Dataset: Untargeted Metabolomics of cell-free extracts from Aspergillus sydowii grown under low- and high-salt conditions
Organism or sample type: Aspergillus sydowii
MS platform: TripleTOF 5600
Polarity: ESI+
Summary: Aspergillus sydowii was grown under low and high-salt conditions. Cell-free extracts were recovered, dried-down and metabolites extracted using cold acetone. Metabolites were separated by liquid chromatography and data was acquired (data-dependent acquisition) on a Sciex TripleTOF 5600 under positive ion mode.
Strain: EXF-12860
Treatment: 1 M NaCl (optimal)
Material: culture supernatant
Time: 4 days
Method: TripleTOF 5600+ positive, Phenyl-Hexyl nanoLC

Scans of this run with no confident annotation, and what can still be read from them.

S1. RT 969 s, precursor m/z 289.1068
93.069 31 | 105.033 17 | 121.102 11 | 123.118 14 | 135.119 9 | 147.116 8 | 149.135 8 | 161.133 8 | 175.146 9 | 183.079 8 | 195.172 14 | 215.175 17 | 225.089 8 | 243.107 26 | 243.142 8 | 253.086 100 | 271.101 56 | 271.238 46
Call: Tentative composition C16H17O5+.

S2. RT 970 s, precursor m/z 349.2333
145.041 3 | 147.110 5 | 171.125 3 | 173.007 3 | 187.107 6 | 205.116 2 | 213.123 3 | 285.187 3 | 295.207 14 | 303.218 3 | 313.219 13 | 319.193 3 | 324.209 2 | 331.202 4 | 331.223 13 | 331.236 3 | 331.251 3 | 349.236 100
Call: The ion is C21H33O4+. A better scan would help confirm this.

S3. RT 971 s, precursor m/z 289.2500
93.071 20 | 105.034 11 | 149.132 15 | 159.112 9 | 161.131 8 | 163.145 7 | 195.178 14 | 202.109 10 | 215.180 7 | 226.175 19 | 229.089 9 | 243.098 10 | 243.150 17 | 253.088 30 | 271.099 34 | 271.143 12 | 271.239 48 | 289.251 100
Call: Tentative composition C20H33O+.

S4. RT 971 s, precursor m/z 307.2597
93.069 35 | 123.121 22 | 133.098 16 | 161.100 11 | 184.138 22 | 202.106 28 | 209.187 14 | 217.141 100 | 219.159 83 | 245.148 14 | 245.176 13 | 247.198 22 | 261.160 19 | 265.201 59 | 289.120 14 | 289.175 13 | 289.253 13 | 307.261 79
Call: Tentative composition C20H35O2+. A better scan would help confirm this. Some main peaks are unassigned, so the spectrum may be mixed.

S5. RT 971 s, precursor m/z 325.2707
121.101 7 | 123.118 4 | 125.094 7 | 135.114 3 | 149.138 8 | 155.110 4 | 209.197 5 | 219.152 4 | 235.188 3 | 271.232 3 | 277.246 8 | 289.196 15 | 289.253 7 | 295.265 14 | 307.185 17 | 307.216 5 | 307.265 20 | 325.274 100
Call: Tentative composition C20H37O3+. A better scan would help confirm this.

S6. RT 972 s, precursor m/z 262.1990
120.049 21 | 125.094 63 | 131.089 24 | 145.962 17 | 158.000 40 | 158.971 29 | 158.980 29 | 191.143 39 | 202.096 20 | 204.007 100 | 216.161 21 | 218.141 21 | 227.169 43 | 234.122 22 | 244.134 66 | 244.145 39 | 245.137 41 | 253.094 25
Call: Tentative composition C13H28NO4+. Another ion of the same compound would help confirm this.

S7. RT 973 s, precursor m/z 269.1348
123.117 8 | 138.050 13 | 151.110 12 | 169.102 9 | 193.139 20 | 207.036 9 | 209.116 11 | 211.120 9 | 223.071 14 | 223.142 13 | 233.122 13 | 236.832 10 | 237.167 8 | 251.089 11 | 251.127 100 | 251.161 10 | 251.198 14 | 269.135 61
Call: Tentative composition C14H21O5+. A better scan would help confirm this.

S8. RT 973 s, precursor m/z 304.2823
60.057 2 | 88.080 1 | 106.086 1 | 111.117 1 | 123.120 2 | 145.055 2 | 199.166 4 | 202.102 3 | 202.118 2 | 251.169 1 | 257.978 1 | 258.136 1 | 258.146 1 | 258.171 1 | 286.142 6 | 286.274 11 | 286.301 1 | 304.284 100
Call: Neutral losses: H2O to 286.274. Small ions: 106.086 C4H12NO2+.

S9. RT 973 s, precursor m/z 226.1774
163.149 7 [C12H19+ (loss of CH5NO2)] | 173.129 2 | 180.174 20 [C12H22N+ (loss of CH2O2)] | 181.159 4 [C12H21O+ (loss of CH3NO)] | 198.186 5 [C12H24NO+ (loss of CO)] | 208.170 56 [C13H22NO+ (loss of H2O)] | 209.154 3 [C13H21O2+ (loss of NH3)] | 226.181 100 [C13H24NO2+ (precursor)]
Call: C13H24NO2+; most likely C13H23NO2 as [M+H]+. No structure assigned. Confidence 0.80.

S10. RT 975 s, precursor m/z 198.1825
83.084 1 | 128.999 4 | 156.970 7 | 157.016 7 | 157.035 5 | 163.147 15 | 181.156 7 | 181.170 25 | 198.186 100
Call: The ion is C12H24NO+. A better scan would help confirm this.

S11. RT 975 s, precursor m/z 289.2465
123.122 6 | 205.101 8 | 208.168 19 [C13H22NO+ (loss of C2H11NO2)] | 208.187 4 | 226.179 100 [C13H24NO2+ (loss of C2H9NO)] | 244.192 36 [C13H26NO3+ (loss of C2H7N)]
Call: C15H33N2O3+; most likely C15H29NO3 as [M+NH4]+. No structure assigned. Confidence 0.85.
Structure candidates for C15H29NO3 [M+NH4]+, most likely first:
- 14% N-Dodecanoyl-N-methylglycine, CCCCCCCCCCCC(=O)N(C)CC(=O)O
- 3% 7-(octanoylamino)heptanoic acid, CCCCCCCC(=O)NCCCCCCC(=O)O
- 3% 7-(octylamino)-7-oxoheptanoic acid, CCCCCCCCNC(=O)CCCCCC(=O)O
- 80% none of these

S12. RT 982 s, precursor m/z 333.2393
159.119 6 | 189.126 6 [C13H17O+] | 215.142 26 [C15H19O+] | 223.151 20 | 229.158 7 [C16H21O+] | 241.170 6 | 253.189 11 | 255.180 14 | 269.186 5 | 269.210 7 [C16H29O3+ (loss of C5H4)] | 279.210 23 [C21H27+ (loss of 3 H2O)] | 279.224 7 | 287.211 6 | 297.224 100 [C21H29O+ (loss of 2 H2O)] | 315.133 10 | 315.180 12 | 315.223 17 | 315.244 9
Call: Tentative composition C21H33O3+. Likely class: Steroids and steroid derivatives. Confidence 0.61.

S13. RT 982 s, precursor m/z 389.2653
154.084 8 | 198.126 4 | 202.108 7 | 209.140 7 | 223.070 4 | 227.153 5 | 229.162 8 | 241.166 4 | 271.158 4 | 281.054 8 | 283.208 10 [C20H27O+] | 295.208 7 [C21H27O+ (loss of C3H10O3)] | 317.218 4 | 335.235 34 [C24H31O+ (loss of 3 H2O)] | 353.247 96 [C24H33O2+ (loss of 2 H2O)] | 356.059 6 | 371.257 100 [C24H35O3+ (loss of H2O)] | 389.267 86 [C24H37O4+ (precursor)]
Call: C24H37O4+; most likely C24H36O4 as [M+H]+. No structure assigned. Likely class: Steroids and steroid derivatives. Confidence 0.86.
Structure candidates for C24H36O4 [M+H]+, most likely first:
- 10% 3,12-Diketocholanic acid, CC(CCC(=O)O)C1CCC2C3CCC4CC(=O)CCC4(C)C3CC(=O)C12C
- 8% 3beta-Hydroxy-11-oxo-5beta-chol-8-en-24-oic Acid, CC(CCC(=O)O)C1CCC2C3=C(C(=O)CC21C)C1(C)CCC(O)CC1CC3
- 6% 3alpha-Hydroxy-15-oxo-5beta-chol-8-en-24-oic Acid, CC(CCC(=O)O)C1CC(=O)C2C3=C(CCC21C)C1(C)CCC(O)CC1CC3
- 76% none of these

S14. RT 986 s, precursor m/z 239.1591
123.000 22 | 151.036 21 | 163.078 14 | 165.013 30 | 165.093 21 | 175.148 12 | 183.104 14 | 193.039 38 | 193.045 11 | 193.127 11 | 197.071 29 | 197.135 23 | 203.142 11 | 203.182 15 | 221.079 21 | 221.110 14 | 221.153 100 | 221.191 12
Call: Tentative composition C12H24NaO3+. Another ion of the same compound would help confirm this.

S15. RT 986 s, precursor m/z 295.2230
99.082 5 [C6H11O+] | 135.114 5 | 149.131 4 [C11H17+] | 151.111 4 [C10H15O+] | 161.131 6 [C12H17+] | 163.112 5 [C11H15O+] | 171.102 8 [C9H15O3+] | 179.143 4 [C12H19O+] | 221.162 4 | 231.210 6 [C17H27+ (loss of CH2O2 + H2O)] | 241.193 6 [C18H25+ (loss of 3 H2O)] | 249.224 7 [C17H29O+ (loss of CH2O2)] | 259.206 11 [C18H27O+ (loss of 2 H2O)] | 277.217 100 [C18H29O2+ (loss of H2O)]
Call: C18H31O3+; most likely C18H30O3 as [M+H]+. No structure assigned. A better scan would help confirm this. Confidence 0.75.
